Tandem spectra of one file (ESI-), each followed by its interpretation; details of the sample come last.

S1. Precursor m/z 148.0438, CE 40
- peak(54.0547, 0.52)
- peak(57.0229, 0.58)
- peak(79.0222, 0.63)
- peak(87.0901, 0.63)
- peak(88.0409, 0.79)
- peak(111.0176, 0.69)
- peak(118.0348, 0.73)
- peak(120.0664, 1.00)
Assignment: Composition C5H10NO2S-; not identified further. This scan alone may not settle the call. Retention time: 31 s.

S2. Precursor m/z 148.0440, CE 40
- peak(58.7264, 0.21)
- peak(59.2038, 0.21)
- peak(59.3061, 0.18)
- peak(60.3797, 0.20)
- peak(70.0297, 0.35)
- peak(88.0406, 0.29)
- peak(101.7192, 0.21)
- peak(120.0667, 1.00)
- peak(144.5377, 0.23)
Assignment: Composition C5H10NO2S-; not identified further. Some main peaks are unassigned, so the spectrum may be mixed. Retention time: 54 s.

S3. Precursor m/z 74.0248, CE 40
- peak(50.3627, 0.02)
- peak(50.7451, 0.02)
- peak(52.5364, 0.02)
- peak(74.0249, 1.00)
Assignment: Composition C2H4NO2-; not identified further. This scan alone may not settle the call. Retention time: 83 s.

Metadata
Sample origin: Homo sapiens
Mass spectrometer: Thermo Q Exactive Plus Orbitrap
Study design: Metabolomics of myeloid cells isolated from glioblastoma patients, comparing tumor-infiltrating cells with peripheral blood cells. The study examines the creatine pathway in tumor-associated myeloid cells.
Material: tumor-infiltrating myeloid cells
Clinical group: glioblastoma
This injection: treatment: Tumor; chromatography: HILIC; Water''s Xbridge amide (100 x 3mm, 3.5 um)
Project: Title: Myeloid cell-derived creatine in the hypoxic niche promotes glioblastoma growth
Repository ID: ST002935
